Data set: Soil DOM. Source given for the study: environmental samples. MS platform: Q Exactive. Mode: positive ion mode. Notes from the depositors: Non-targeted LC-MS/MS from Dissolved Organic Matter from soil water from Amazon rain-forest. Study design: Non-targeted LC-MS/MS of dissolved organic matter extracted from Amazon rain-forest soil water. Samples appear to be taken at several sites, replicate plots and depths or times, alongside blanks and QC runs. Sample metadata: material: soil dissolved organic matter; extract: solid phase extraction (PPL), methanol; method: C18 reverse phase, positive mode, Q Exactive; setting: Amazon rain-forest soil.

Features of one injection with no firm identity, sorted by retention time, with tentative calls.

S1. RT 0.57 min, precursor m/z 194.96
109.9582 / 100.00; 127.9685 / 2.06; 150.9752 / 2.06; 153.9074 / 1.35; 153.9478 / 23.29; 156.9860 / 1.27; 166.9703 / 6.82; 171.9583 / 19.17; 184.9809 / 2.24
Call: Reads as inorganic or metal-containing ion. (p = 0.65)

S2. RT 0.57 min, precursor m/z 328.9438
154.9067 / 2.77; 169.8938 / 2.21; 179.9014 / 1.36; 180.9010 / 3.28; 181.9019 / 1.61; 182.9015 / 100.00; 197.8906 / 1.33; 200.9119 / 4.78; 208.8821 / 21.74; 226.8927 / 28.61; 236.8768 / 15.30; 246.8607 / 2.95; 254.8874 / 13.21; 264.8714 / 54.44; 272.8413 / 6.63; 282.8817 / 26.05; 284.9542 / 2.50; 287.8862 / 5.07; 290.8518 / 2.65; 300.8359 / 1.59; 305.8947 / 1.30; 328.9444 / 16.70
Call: Reads as inorganic or metal-containing ion. (p = 0.80)

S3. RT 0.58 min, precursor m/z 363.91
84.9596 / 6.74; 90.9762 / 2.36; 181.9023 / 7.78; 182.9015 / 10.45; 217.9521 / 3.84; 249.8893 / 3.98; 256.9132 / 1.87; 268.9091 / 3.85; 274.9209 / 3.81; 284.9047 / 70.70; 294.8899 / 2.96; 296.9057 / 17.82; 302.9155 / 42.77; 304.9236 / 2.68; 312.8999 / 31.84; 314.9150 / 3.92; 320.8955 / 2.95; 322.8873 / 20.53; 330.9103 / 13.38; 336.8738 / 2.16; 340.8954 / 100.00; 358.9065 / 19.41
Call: Reads as inorganic or metal-containing ion. (p = 0.80)

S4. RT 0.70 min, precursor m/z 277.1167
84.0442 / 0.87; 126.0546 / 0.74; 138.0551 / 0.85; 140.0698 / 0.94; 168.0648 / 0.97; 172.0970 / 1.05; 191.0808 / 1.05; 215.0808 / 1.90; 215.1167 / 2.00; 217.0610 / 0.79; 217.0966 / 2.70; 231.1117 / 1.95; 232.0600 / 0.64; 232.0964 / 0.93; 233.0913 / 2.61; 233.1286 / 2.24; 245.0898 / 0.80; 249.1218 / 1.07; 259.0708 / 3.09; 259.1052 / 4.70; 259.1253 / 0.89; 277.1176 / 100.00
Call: Small ions: 168.0648 C8H10NO3+, 140.0698 C7H10NO2+, 126.0546 C6H8NO2+, 84.0442 C4H6NO+. Often a marker: 84.0442 (glutamate or glutamine fragment); isomers are possible. Formula: undetermined. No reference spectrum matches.

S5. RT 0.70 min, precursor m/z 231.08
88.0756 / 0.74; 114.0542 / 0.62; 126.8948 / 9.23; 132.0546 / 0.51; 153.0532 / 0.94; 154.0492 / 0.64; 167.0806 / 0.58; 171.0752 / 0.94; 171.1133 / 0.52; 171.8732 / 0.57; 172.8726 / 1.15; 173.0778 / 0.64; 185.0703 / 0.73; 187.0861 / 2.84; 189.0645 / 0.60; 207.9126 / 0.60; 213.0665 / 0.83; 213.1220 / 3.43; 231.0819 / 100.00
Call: Small ions: 171.0752 C7H11N2O3+, 167.0806 C8H11N2O2+, 154.0492 C7H8NO3+, 114.0542 C5H8NO2+, 88.0756 C4H10NO+. Formula: undetermined. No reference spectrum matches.

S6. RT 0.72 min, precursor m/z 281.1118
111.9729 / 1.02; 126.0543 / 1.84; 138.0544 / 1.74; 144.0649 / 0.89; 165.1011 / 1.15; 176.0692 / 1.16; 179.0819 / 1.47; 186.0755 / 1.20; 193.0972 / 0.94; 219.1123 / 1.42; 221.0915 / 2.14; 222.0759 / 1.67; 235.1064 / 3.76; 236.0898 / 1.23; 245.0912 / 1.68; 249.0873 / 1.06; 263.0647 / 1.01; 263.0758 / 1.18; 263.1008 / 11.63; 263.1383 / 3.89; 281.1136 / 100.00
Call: Small ions: 165.1011 C9H13N2O+, 144.0649 C6H10NO3+, 138.0544 C7H8NO2+, 126.0543 C6H8NO2+. Formula: undetermined. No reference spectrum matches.

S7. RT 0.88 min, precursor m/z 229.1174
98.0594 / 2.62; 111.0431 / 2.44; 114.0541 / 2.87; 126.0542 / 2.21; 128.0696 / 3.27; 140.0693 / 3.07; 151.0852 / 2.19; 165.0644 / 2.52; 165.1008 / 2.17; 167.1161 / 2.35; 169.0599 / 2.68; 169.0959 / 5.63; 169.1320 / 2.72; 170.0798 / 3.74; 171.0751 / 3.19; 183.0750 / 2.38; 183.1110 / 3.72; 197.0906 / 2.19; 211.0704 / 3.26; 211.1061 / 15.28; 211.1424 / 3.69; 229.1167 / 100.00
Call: Small ions: 169.0959 C8H13N2O2+, 169.0599 C7H9N2O3+, 128.0696 C6H10NO2+, 126.0542 C6H8NO2+, 114.0541 C5H8NO2+, 111.0431 C6H7O2+, 98.0594 C5H8NO+. Formula: undetermined. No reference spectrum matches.

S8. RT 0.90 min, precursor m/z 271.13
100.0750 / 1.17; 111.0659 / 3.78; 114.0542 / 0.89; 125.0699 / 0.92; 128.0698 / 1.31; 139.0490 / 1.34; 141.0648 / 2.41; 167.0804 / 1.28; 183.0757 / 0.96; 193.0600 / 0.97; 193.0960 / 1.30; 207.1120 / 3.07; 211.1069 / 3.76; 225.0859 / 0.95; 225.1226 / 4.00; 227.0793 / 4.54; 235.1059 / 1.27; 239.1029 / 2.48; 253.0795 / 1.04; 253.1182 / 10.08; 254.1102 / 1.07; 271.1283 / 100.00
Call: Small ions: 128.0698 C6H10NO2+, 125.0699 C6H9N2O+, 114.0542 C5H8NO2+, 111.0659 C4H7N4+, 100.0750 C5H10NO+. Formula: undetermined. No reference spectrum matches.

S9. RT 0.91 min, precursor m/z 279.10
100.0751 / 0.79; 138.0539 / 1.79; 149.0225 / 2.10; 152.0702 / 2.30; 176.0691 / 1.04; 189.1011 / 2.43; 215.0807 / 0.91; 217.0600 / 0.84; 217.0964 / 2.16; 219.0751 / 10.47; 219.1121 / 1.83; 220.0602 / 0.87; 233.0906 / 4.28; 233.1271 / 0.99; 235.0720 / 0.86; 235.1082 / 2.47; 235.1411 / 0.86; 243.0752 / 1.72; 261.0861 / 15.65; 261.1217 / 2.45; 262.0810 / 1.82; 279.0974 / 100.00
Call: Small ions: 100.0751 C5H10NO+. Formula: undetermined. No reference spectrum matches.

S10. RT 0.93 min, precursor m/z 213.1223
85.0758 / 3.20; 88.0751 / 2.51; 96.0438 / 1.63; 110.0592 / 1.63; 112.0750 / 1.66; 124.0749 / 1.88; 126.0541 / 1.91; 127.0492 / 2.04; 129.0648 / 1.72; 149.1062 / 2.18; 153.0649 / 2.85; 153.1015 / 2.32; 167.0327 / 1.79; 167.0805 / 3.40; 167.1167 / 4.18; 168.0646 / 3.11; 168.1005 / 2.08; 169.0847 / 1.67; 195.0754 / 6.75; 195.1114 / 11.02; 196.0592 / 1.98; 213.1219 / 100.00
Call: Small ions: 168.0646 C8H10NO3+, 167.1167 C9H15N2O+, 167.0805 C8H11N2O2+, 153.1015 C8H13N2O+, 153.0649 C7H9N2O2+, 149.1062 C9H13N2+, 129.0648 C5H9N2O2+, 127.0492 C5H7N2O2+, 126.0541 C6H8NO2+, 124.0749 C7H10NO+, 112.0750 C6H10NO+, 110.0592 C6H8NO+, 96.0438 C5H6NO+, 88.0751 C4H10NO+, 85.0758 C4H9N2+. Formula: undetermined. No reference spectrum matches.

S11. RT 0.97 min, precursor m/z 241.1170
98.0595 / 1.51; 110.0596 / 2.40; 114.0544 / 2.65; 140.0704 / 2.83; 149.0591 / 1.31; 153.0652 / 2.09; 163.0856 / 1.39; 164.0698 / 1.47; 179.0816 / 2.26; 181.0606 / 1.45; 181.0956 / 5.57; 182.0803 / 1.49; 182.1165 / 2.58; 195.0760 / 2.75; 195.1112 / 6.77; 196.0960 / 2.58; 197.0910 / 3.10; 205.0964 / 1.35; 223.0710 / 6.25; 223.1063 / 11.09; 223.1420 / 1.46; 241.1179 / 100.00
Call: Small ions: 153.0652 C7H9N2O2+, 140.0704 C7H10NO2+, 114.0544 C5H8NO2+, 110.0596 C6H8NO+, 98.0595 C5H8NO+. Formula: undetermined. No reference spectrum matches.

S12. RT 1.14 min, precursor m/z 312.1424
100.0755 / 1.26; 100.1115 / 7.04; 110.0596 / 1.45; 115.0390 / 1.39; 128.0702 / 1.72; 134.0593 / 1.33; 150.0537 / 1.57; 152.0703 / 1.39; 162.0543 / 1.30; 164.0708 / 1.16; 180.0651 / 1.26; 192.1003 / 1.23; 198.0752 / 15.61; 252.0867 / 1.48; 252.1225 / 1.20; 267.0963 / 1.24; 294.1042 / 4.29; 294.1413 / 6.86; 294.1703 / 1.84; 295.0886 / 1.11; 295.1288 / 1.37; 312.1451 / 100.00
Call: Small ions: 152.0703 C8H10NO2+, 128.0702 C6H10NO2+, 110.0596 C6H8NO+, 100.1115 C6H14N+, 100.0755 C5H10NO+. Formula: undetermined. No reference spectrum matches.

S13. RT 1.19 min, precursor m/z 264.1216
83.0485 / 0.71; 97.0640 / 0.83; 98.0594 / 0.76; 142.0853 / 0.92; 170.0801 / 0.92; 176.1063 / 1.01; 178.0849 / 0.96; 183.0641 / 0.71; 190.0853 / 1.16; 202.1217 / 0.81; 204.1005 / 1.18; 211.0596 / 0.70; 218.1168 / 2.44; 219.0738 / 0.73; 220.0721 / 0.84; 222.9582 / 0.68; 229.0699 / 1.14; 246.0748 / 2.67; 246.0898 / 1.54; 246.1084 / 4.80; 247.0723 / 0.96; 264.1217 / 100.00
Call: Small ions: 170.0801 C8H12NO3+, 142.0853 C7H12NO2+, 98.0594 C5H8NO+, 97.0640 C6H9O+, 83.0485 C5H7O+. Formula: undetermined. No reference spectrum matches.

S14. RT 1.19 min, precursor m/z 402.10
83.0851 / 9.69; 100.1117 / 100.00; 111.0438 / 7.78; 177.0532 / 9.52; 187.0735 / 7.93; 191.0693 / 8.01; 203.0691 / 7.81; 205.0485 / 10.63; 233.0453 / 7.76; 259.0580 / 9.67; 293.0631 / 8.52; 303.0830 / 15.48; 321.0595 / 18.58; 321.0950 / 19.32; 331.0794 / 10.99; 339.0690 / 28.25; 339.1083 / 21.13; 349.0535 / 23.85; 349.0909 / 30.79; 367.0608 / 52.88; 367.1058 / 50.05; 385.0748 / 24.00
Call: Reads as metal adduct ion. (p = 0.53)

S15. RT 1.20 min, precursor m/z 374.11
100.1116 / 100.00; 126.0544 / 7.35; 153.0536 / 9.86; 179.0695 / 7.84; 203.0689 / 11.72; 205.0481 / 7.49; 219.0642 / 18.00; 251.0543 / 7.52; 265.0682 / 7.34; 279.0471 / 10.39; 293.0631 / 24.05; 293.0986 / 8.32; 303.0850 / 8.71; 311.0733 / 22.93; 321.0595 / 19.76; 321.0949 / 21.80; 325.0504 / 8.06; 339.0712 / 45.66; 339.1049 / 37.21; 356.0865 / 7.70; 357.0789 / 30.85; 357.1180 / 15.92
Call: Reads as metal adduct ion. (p = 0.52)

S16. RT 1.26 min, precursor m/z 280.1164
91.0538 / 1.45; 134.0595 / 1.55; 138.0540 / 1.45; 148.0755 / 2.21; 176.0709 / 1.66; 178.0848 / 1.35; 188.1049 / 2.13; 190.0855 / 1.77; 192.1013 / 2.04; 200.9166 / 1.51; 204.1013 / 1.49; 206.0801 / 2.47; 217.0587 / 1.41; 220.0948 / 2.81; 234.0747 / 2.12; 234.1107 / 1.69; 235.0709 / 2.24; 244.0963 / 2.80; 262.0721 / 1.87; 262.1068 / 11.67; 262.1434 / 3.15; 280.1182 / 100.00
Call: Small ions: 138.0540 C7H8NO2+, 91.0538 C7H7+. Formula: undetermined. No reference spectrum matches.

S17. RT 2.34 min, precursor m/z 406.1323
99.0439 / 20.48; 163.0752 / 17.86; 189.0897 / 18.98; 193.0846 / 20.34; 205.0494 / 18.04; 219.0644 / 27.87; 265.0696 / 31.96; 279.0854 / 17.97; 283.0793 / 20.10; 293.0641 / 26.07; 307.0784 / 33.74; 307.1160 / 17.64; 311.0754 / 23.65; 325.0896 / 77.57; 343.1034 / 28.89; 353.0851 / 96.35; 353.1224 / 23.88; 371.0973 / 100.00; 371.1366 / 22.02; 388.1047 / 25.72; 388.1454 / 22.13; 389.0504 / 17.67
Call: Small ions: 99.0439 C5H7O2+. Formula: undetermined. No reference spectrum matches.

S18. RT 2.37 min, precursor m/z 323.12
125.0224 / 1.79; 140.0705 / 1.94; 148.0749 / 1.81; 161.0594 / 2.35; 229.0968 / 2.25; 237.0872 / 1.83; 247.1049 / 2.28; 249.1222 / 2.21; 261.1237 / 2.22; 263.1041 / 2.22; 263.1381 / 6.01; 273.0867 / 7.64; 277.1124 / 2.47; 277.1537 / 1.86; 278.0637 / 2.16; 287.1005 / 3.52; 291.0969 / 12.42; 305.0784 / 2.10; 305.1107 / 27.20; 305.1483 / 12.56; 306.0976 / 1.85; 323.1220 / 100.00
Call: Small ions: 140.0705 C7H10NO2+, 125.0224 C6H5O3+. Formula: undetermined. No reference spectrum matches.

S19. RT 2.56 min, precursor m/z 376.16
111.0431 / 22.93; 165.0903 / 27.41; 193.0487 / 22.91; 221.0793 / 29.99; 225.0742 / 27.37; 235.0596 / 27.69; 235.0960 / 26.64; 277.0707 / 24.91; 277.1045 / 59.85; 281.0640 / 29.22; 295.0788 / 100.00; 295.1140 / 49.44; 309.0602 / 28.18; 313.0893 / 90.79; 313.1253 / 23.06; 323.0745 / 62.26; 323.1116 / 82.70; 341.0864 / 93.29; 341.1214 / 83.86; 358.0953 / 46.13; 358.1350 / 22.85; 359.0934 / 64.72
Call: Small ions: 165.0903 C10H13O2+, 111.0431 C6H7O2+. Formula: undetermined. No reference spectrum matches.

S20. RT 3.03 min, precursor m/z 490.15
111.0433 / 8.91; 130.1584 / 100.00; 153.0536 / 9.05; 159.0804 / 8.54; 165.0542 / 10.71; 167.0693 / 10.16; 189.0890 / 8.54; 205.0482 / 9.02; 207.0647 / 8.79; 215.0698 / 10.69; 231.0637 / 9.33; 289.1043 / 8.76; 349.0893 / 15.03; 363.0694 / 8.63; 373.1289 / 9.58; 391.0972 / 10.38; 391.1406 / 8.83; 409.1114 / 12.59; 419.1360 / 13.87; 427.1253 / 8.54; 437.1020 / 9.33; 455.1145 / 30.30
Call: Small ions: 153.0536 C8H9O3+, 130.1584 C8H20N+, 111.0433 C6H7O2+. Formula: undetermined. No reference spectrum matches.

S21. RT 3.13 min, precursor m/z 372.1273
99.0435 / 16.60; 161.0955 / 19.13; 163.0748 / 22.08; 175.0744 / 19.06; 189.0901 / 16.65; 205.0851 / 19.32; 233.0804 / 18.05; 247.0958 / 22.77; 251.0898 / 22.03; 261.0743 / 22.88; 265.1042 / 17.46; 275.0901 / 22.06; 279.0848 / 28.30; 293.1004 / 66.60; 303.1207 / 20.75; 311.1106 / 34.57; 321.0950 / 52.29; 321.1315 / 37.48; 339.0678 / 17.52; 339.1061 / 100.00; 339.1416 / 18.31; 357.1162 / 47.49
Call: Small ions: 99.0435 C5H7O2+. Formula: undetermined. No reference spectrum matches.

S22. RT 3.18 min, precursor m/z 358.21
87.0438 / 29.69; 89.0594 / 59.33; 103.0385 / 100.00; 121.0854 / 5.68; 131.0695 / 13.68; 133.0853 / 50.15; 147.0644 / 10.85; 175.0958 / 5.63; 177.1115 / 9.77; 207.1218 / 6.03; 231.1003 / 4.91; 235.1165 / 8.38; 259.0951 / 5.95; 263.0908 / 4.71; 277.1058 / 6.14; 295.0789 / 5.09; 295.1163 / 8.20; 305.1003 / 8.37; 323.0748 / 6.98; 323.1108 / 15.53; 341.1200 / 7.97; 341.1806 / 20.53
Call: Small ions: 147.0644 C6H11O4+, 133.0853 C6H13O3+, 131.0695 C6H11O3+, 121.0854 C5H13O3+, 103.0385 C4H7O3+, 89.0594 C4H9O2+, 87.0438 C4H7O2+. Often a marker: 133.0853 (polyethylene glycol unit), 89.0594 (polyethylene glycol unit); isomers are possible. Formula: undetermined. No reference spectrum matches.
